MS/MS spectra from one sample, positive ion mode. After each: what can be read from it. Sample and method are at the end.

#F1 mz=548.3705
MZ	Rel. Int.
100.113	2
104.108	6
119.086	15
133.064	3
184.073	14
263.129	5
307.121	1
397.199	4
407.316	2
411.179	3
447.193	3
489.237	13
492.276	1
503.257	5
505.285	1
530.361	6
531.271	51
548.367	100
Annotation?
Ion formula C28H55NO7P+; adduct and structure open. Retention 117 s.

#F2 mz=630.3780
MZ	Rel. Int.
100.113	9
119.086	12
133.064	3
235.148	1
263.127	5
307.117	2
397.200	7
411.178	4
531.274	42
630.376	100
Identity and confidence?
Small ions: 119.086 C9H11+. Tentative formulas, best first: C39H52NO6+ (81% of fragment height). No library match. Retention 118 s.

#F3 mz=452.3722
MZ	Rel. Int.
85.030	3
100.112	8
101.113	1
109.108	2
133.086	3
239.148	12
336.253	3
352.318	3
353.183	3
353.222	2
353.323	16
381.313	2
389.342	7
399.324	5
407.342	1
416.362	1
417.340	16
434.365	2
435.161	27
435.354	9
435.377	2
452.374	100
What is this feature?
Best ion formula, uncertain: C27H50NO4+. This scan alone may not settle the call. Retention 119 s.

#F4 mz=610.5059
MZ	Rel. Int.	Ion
100.114	5
104.108	5
184.072	7
277.215	6	C18H29O2+
279.230	25	C18H31O2+
293.245	4
401.352	4
403.356	11	C27H47O2+
435.351	9
461.363	5
481.361	4
493.343	5
510.352	26
511.358	100
521.438	5	C36H57O2+
539.438	11
548.301	31
550.308	6
557.453	40	C36H61O4+
575.466	96	C36H63O5+
593.476	64	C36H65O6+
610.507	84	C36H68NO6+ precursor
Annotation?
Ion C36H68NO6+, likely [M+NH4]+ of C36H64O6; structure open. Confidence 0.97. Retention 120 s.

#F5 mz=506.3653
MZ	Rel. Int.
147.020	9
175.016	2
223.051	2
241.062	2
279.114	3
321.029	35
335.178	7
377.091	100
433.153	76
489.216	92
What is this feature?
Best ion formula, uncertain: C24H53NNaO8+. This ion alone may not settle the call. Some main peaks are unassigned, so the spectrum may be mixed. Retention 121 s.

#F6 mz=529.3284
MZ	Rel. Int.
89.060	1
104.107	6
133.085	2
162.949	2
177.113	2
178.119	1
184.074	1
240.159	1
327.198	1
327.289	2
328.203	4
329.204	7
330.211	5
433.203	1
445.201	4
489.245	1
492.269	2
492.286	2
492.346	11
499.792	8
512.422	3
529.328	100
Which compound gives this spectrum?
Small ions: 104.107 C5H14NO+, 89.060 C4H9O2+. Often a marker: 104.107 (choline); isomers are possible. No formula scored well. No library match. Retention 121 s.

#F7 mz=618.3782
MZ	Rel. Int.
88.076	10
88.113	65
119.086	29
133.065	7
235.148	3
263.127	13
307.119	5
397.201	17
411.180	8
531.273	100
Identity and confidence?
Small ions: 119.086 C9H11+, 88.076 C4H10NO+. No formula scored well. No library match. Retention 122 s.

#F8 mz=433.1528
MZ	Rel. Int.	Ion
57.074	1
141.068	1
147.020	2
147.117	4	C11H15+
159.079	2
175.018	1
193.041	1
205.043	2
213.164	1	C16H21+
215.143	5	C15H19O+
223.050	11	C9H13NaO3P+
241.063	1
243.173	1
244.998	5	C10H7NaO4P+
271.206	7
279.115	10
281.135	1
321.029	15	C16H11NaO4P+
335.175	17
377.091	31	C20H19NaO4P+
416.218	1
433.154	100	C24H27NaO4P+ precursor
What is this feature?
Best ion formula, uncertain: C24H27NaO4P+. This ion alone may not settle the call. Confidence 0.68. Retention 124 s.

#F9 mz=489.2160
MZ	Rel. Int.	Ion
147.020	14	C5H8O3P+
175.015	4	C6H8O4P+
241.063	3
321.029	44	C11H15O7P2+
377.091	100	C15H23O7P2+
433.153	73	C19H31O7P2+
489.215	69	C23H39O7P2+ precursor
What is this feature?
Best ion formula, uncertain: C23H39O7P2+. This ion alone may not settle the call. Confidence 0.71. Retention 124 s.

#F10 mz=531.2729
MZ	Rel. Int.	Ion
119.086	60	C9H11+
133.065	13	C9H9O+
235.148	3	C18H19+
237.163	2
243.101	2
263.129	5	C15H19O4+
307.118	5	C16H19O6+
397.201	11	C24H29O5+
411.180	10	C24H27O6+
531.273	100	C33H39O6+ precursor
Which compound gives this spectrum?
Best ion formula, uncertain: C33H39O6+. This ion alone may not settle the call. Confidence 0.85. Retention 124 s.

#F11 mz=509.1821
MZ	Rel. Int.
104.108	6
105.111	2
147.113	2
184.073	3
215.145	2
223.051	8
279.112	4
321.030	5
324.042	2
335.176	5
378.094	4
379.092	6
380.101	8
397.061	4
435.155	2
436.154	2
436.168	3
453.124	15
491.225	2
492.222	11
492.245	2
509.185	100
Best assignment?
Small ions: 147.113 C6H15N2O2+. No formula scored well. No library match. Retention 127 s.

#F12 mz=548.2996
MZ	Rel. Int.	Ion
111.045	2
117.070	2
119.086	71	C9H11+
129.054	2
133.065	26	C9H9O+
135.081	5	C9H11O+
199.111	2
235.148	8	C18H19+
237.164	3
243.102	5	C15H15O3+
253.159	2
261.111	3
263.128	38	C15H19O4+
277.107	2
279.122	3
307.118	15	C16H19O6+
397.202	38	C24H29O5+
411.180	23	C24H27O6+
529.580	2
531.273	100	C33H39O6+
548.299	31	C33H42NO6+ precursor
Best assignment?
Ion C33H42NO6+, likely [M+NH4]+ of C33H38O6; structure open. Confidence 0.89. Retention 127 s.

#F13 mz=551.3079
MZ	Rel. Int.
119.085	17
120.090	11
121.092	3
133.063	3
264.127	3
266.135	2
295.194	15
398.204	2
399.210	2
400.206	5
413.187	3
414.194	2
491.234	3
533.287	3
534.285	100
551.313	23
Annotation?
Small ions: 119.085 C9H11+. No formula scored well. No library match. Retention 127 s.

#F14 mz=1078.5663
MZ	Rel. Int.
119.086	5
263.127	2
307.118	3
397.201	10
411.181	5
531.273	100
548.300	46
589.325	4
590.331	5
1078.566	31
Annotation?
Best ion formula, uncertain: C66H80NO12+. This ion alone may not settle the call. Some main peaks are unassigned, so the spectrum may be mixed. Retention 128 s.

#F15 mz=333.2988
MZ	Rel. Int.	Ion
89.059	11
98.982	4
133.092	7
151.097	100	C6H15O4+
213.047	6
315.270	20
333.294	28
What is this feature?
Best ion formula, uncertain: C19H41O4+. Confidence 0.59. Retention 131 s.
Candidates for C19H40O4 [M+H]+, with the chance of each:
2-[2-(2-tridecoxyethoxy)ethoxy]ethanol, CCCCCCCCCCCCCOCCOCCOCCO (0.30)
2-[2-(2-tridecan-2-yloxyethoxy)ethoxy]ethanol, CCCCCCCCCCCC(C)OCCOCCOCCO (0.04)
not listed (0.66)

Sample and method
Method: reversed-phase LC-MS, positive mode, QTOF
Run type: pooled QC
Project: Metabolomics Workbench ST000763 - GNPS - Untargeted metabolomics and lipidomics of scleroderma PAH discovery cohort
